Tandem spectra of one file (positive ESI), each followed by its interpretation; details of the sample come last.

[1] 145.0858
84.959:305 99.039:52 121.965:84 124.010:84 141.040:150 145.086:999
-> Ion formula probably C7H13O3+. It comes off at 1.7 min.

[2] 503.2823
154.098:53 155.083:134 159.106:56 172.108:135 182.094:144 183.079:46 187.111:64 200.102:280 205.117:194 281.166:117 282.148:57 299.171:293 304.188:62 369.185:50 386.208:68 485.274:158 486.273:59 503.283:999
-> Low-mass fragments fit 172.108 C7H14N3O2+. Formula: undetermined. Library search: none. It comes off at 1.8 min.

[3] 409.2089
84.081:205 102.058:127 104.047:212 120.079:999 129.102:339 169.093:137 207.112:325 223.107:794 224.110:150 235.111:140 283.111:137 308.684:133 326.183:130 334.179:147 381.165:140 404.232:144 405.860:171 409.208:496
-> Ion formula probably C19H29N4O6+. It comes off at 1.9 min.
Possible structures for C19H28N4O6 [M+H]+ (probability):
  phenylalanylaspartyllysine, NCCCCC(NC(=O)C(CC(=O)O)NC(=O)C(N)Cc1ccccc1)C(=O)O (5%)
  Asp-Phe-Lys, NCCCCC(NC(=O)C(Cc1ccccc1)NC(=O)C(N)CC(=O)O)C(=O)O (4%)
  CC(C)C(N)C(=O)NC(CO)C(=O)NC(Cc1ccccc1)C(=O)NCC(=O)O (in silico) (4%)
  something else (87%)
Annotated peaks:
  84.081 = C5H10N+
  129.102 = C6H13N2O+
  207.112 = C11H15N2O2+
  223.107 = C11H15N2O3+ (loss of C8H14N2O3)
  235.111 = C17H15O+ (loss of C2H14N4O5)
  326.183 = C16H26N2O5+•
  409.208 = precursor

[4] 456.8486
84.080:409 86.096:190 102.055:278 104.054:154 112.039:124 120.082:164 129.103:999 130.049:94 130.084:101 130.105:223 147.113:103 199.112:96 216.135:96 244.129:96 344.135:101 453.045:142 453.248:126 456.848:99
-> Low-mass fragments fit 147.113 C6H15N2O2+, 112.039 C5H6NO2+, 102.055 C4H8NO2+, 86.096 C5H12N+, 84.080 C5H10N+. Commonly read as 86.096 (leucine or isoleucine immonium), 84.080 (lysine or pipecolate immonium), though other structures fit. Formula: undetermined. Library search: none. It comes off at 2.0 min.

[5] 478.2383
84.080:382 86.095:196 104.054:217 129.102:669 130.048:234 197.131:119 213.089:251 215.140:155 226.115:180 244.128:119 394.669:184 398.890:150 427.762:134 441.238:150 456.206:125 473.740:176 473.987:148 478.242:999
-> Low-mass fragments fit 84.080 C5H10N+. Commonly read as 84.080 (lysine or pipecolate immonium), though other structures fit. Formula: undetermined. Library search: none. It comes off at 2.1 min.

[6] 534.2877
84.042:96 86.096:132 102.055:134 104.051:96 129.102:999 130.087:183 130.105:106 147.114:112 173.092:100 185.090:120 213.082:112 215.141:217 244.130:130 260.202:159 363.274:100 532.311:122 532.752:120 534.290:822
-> Low-mass fragments fit 173.092 C7H13N2O3+, 129.102 C6H13N2O+, 102.055 C4H8NO2+, 86.096 C5H12N+. Formula: undetermined. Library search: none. It comes off at 2.2 min.

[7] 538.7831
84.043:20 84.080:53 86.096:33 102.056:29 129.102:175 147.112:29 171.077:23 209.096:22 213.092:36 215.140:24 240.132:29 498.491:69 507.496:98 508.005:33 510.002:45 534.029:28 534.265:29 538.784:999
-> Low-mass fragments fit 129.102 C6H13N2O+, 84.080 C5H10N+. Commonly read as 84.080 (lysine or pipecolate immonium), though other structures fit. Formula: undetermined. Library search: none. It comes off at 2.2 min.

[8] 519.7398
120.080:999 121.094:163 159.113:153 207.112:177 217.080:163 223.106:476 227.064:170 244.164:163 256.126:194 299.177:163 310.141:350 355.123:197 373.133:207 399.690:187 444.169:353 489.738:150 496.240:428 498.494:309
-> Low-mass fragments fit 159.113 C7H15N2O2+, 120.080 C8H10N+. Commonly read as 120.080 (phenylalanine immonium), though other structures fit. Formula: undetermined. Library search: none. It comes off at 2.3 min.

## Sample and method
Organism or sample type: Mus musculus
Mass spectrometer: Bruker impact HD (Q-TOF)
Preparation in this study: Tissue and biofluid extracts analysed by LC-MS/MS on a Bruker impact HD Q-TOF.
Run details: time: embryonic day 17.5; treatment: saline (vehicle control); material: maternal small intestine
Project: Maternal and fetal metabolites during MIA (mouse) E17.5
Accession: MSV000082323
